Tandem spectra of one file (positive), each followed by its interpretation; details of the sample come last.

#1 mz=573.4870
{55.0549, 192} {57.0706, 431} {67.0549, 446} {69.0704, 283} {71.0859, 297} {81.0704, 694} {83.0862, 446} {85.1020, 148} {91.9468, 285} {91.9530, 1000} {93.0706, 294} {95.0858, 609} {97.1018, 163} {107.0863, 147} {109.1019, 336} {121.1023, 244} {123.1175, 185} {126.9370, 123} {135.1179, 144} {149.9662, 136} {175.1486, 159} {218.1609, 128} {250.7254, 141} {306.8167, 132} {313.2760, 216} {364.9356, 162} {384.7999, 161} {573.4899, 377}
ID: Small ions: 135.1179 C10H15+, 123.1175 C9H15+, 121.1023 C9H13+, 109.1019 C8H13+, 107.0863 C8H11+, 97.1018 C7H13+, 95.0858 C7H11+, 93.0706 C7H9+, 85.1020 C6H13+, 83.0862 C6H11+, 81.0704 C6H9+, 71.0859 C5H11+, 69.0704 C5H9+, 67.0549 C5H7+, 57.0706 C4H9+, 55.0549 C4H7+. Eluted at 1211 s. CE 27.5.

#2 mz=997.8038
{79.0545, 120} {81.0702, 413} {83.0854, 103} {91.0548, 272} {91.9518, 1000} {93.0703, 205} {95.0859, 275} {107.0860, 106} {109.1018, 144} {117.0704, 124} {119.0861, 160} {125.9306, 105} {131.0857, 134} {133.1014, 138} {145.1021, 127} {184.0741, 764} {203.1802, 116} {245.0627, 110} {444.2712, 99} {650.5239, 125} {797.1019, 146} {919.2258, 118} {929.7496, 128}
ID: Mass differences fit C5H8 to 929.7496. Small ions: 145.1021 C11H13+, 133.1014 C10H13+, 119.0861 C9H11+, 117.0704 C9H9+, 109.1018 C8H13+, 107.0860 C8H11+, 95.0859 C7H11+, 93.0703 C7H9+, 91.0548 C7H7+, 83.0854 C6H11+, 81.0702 C6H9+, 79.0545 C6H7+. Eluted at 1208 s. CE 27.5.

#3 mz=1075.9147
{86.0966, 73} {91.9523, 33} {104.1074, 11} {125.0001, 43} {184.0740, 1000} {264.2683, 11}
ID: [M+H]+ of C65H123N2O7P; a weak lead is CCCCCC=CCC=CCCCCCCCCCCCC(=O)NC(COP(=O)([O-])OCC[N+](C)(C)C)C(C=CCCCCCCCCCCCCC)OC(=O)CCCCCCCCCC=CCCCCCCCC or something close to it. Eluted at 1210 s. CE 27.5.
Annotated peaks: 86.0966 = C5H12N+; 125.0001 = C2H6O4P+; 184.0740 = C5H15NO4P+

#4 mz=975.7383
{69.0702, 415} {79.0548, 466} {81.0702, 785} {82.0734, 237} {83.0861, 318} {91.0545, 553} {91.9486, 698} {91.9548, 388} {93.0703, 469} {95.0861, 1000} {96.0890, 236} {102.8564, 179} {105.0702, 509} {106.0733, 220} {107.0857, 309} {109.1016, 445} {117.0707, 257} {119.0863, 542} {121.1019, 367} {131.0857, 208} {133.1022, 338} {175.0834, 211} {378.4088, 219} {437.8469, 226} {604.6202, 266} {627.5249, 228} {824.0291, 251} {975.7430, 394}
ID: Tentative composition C63H100NaO6+. The spectrum may be mixed. Eluted at 1209 s. CE 27.5.
Annotated peaks: 69.0702 = C5H9+; 79.0548 = C6H7+; 81.0702 = C6H9+; 83.0861 = C6H11+; 91.0545 = C7H7+; 93.0703 = C7H9+; 95.0861 = C7H11+; 105.0702 = C8H9+; 107.0857 = C8H11+; 109.1016 = C8H13+; 117.0707 = C9H9+; 119.0863 = C9H11+; 121.1019 = C9H13+; 131.0857 = C10H11+; 133.1022 = C10H13+; 975.7430 = precursor

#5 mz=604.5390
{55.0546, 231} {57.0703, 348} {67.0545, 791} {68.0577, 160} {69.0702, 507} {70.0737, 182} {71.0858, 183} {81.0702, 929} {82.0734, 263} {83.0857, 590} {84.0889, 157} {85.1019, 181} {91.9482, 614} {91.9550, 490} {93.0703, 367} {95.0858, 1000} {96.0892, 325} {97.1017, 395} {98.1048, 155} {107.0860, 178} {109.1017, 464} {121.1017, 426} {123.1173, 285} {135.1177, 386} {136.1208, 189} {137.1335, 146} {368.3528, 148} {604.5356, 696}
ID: Tentative composition C39H71O4+. Eluted at 1219 s. CE 27.5.

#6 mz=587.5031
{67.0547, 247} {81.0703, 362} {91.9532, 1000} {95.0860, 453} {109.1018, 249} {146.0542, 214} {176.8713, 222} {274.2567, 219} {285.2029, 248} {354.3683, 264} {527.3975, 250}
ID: Ion formula C38H67O4+; adduct and structure open. A better scan would help confirm this. Much of the strong signal is not assigned to this ion. Eluted at 1217 s. CE 27.5.

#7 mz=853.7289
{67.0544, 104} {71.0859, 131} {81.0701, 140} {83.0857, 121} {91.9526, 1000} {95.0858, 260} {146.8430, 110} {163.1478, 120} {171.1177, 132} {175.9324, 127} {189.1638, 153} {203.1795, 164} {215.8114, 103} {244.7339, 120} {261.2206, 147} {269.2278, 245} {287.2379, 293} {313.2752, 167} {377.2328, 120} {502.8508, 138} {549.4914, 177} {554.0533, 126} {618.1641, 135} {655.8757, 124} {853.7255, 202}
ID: Tentative composition C55H97O6+. Likely class: Glycerolipids. Eluted at 1214 s. CE 27.5.
Annotated peaks: 67.0544 = C5H7+; 71.0859 = C5H11+; 81.0701 = C6H9+; 83.0857 = C6H11+; 95.0858 = C7H11+; 163.1478 = C12H19+; 171.1177 = C13H15+; 189.1638 = C14H21+; 203.1795 = C15H23+; 261.2206 = C18H29O+; 269.2278 = C20H29+; 287.2379 = C20H31O+; 313.2752 = C19H37O3+; 377.2328 = C22H33O5+; 549.4914 = C35H65O4+; 853.7255 = precursor

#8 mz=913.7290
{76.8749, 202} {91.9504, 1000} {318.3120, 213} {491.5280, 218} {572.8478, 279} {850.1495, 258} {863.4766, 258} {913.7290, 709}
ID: Tentative composition C60H97O6+. Another ion of the same compound would help confirm this. Much of the strong signal is not assigned to this ion. Eluted at 1211 s. CE 27.5.

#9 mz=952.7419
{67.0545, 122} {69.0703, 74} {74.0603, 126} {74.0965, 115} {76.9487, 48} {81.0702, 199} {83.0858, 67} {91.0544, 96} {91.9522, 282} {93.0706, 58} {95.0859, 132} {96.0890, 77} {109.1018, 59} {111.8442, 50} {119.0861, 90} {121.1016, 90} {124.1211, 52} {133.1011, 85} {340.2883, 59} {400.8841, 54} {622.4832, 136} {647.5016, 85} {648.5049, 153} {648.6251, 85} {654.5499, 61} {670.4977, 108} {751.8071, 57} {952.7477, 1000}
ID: Small ions: 121.1016 C9H13+, 119.0861 C9H11+, 109.1018 C8H13+, 95.0859 C7H11+, 93.0706 C7H9+, 91.0544 C7H7+, 83.0858 C6H11+, 81.0702 C6H9+, 74.0965 C4H12N+, 74.0603 C3H8NO+, 69.0703 C5H9+, 67.0545 C5H7+. Eluted at 1213 s. CE 27.5.

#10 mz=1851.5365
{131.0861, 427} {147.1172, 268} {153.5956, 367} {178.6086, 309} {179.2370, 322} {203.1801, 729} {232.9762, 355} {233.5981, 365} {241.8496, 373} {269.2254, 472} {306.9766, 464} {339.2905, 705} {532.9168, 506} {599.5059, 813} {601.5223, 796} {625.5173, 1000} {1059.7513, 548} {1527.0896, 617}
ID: Tentative composition C120H204NO12+. Another ion of the same compound would help confirm this. Much of the strong signal is not assigned to this ion. Eluted at 1208 s. CE 27.5.

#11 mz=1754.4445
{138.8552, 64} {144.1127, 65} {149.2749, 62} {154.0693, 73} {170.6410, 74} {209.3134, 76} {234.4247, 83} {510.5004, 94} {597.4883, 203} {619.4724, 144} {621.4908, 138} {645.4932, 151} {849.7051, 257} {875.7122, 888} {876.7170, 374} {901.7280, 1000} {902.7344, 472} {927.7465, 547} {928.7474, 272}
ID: Tentative composition C114H193O12+. Another ion of the same compound would help confirm this. Much of the strong signal is not assigned to this ion. Eluted at 1210 s. CE 27.5.

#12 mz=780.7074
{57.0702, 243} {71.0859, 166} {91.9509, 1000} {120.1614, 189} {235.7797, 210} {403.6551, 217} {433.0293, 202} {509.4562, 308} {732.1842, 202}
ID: Ion formula C48H94NO6+; adduct and structure open. A better scan would help confirm this. Much of the strong signal is not assigned to this ion. Eluted at 1209 s. CE 27.5.

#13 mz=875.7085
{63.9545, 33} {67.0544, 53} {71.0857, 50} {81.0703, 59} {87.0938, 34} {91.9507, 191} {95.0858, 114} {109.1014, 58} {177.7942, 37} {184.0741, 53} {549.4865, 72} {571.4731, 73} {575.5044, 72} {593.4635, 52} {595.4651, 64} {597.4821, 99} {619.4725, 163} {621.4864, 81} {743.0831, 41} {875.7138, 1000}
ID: Ion formula C55H96NaO6+; adduct and structure open. A better scan would help confirm this. Eluted at 1213 s. CE 27.5.
Annotated peaks: 67.0544 = C5H7+; 71.0857 = C5H11+; 81.0703 = C6H9+; 95.0858 = C7H11+; 109.1014 = C8H13+; 593.4635 = C39H61O4+; 597.4821 = C37H66NaO4+; 619.4725 = C39H64NaO4+; 875.7138 = precursor

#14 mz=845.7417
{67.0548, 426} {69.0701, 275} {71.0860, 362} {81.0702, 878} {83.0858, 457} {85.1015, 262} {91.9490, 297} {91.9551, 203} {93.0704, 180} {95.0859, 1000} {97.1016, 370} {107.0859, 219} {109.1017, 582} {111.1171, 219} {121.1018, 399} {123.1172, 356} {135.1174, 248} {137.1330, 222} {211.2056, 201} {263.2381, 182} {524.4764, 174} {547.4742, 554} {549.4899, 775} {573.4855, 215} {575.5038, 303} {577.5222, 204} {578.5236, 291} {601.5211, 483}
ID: Tentative composition C53H98NO6+. Eluted at 1216 s. CE 27.5.

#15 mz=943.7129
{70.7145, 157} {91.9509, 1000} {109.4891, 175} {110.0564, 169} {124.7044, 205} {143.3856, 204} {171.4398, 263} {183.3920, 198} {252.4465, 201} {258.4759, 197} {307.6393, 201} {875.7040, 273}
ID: Tentative composition C59H100KO6+. Another ion of the same compound would help confirm this. Much of the strong signal is not assigned to this ion. Eluted at 1213 s. CE 27.5.

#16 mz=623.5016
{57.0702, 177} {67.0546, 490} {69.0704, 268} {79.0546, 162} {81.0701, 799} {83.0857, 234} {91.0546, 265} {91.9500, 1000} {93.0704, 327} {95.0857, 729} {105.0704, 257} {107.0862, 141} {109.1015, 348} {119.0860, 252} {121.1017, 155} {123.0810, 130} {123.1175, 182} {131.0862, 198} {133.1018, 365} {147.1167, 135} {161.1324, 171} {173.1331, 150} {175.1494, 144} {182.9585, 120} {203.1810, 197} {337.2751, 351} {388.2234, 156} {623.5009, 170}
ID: Ion formula C41H67O4+; adduct and structure open. A better scan would help confirm this. Eluted at 1208 s. CE 27.5.
Annotated peaks: 57.0702 = C4H9+; 67.0546 = C5H7+; 69.0704 = C5H9+; 79.0546 = C6H7+; 81.0701 = C6H9+; 83.0857 = C6H11+; 91.0546 = C7H7+; 93.0704 = C7H9+; 95.0857 = C7H11+; 105.0704 = C8H9+; 107.0862 = C8H11+; 109.1015 = C8H13+; 119.0860 = C9H11+; 121.1017 = C9H13+; 123.0810 = C8H11O+; 123.1175 = C9H15+; 131.0862 = C10H11+; 133.1018 = C10H13+; 147.1167 = C11H15+; 161.1324 = C12H17+; 173.1331 = C13H17+; 175.1494 = C13H19+; 203.1810 = C15H23+; 337.2751 = C21H37O3+; 623.5009 = precursor

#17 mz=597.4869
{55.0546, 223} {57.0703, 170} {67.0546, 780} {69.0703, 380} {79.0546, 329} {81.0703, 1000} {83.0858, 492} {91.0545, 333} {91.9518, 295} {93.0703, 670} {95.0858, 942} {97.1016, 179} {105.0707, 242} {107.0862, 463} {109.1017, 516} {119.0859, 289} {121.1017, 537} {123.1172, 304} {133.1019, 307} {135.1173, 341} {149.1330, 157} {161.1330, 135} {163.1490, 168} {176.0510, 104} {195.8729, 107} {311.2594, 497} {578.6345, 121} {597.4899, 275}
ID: Small ions: 163.1490 C12H19+, 161.1330 C12H17+, 149.1330 C11H17+, 135.1173 C10H15+, 133.1019 C10H13+, 123.1172 C9H15+, 121.1017 C9H13+, 119.0859 C9H11+, 109.1017 C8H13+, 107.0862 C8H11+, 105.0707 C8H9+, 97.1016 C7H13+, 95.0858 C7H11+, 93.0703 C7H9+, 91.0545 C7H7+, 83.0858 C6H11+, 81.0703 C6H9+, 79.0546 C6H7+, 69.0703 C5H9+, 67.0546 C5H7+, 57.0703 C4H9+, 55.0546 C4H7+. Eluted at 1210 s. CE 27.5.

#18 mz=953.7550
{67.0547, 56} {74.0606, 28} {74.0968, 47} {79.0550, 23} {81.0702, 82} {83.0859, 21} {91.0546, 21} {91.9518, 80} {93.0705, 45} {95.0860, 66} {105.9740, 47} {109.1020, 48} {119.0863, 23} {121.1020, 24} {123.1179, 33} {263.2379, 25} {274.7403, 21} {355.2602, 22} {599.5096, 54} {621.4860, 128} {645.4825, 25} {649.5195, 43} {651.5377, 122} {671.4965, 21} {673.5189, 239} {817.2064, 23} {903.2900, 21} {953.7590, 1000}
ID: Likely formula C61H102O6 ([M+Na]+, ion C61H102NaO6+). A better scan would help confirm this. Eluted at 1213 s. CE 27.5.
Annotated peaks: 67.0547 = C5H7+; 79.0550 = C6H7+; 81.0702 = C6H9+; 83.0859 = C6H11+; 91.0546 = C7H7+; 93.0705 = C7H9+; 95.0860 = C7H11+; 109.1020 = C8H13+; 119.0863 = C9H11+; 121.1020 = C9H13+; 123.1179 = C9H15+; 263.2379 = C18H31O+; 355.2602 = C22H36NaO2+; 599.5096 = C39H67O4+; 645.4825 = C41H66NaO4+; 953.7590 = precursor

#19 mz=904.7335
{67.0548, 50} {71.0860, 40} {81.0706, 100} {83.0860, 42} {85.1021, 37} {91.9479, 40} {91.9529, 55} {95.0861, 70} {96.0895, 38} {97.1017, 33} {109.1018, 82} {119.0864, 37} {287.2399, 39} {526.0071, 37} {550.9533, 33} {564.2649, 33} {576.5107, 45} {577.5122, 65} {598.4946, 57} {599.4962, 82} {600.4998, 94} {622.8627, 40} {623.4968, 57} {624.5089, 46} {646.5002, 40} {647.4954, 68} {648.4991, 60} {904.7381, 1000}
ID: Tentative composition C56H99NNaO6+. Another ion of the same compound would help confirm this. Eluted at 1210 s. CE 27.5.
Annotated peaks: 67.0548 = C5H7+; 71.0860 = C5H11+; 81.0706 = C6H9+; 83.0860 = C6H11+; 85.1021 = C6H13+; 95.0861 = C7H11+; 97.1017 = C7H13+; 109.1018 = C8H13+; 119.0864 = C9H11+; 287.2399 = C20H31O+; 598.4946 = C40H65NNaO+; 646.5002 = C37H69NNaO6+; 648.4991 = C40H67NNaO4+; 904.7381 = precursor

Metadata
Species: Mus musculus
Mass spectrometer: Thermo Q Exactive Orbitrap
Material: blood plasma
Treatment: dimethyl fumarate
Medium: high-fat diet
Run details: sample source: Plasma; chromatography: Reversed phase; Thermo Acclaim C30 (150 x 2.1mm,3um)
Dataset: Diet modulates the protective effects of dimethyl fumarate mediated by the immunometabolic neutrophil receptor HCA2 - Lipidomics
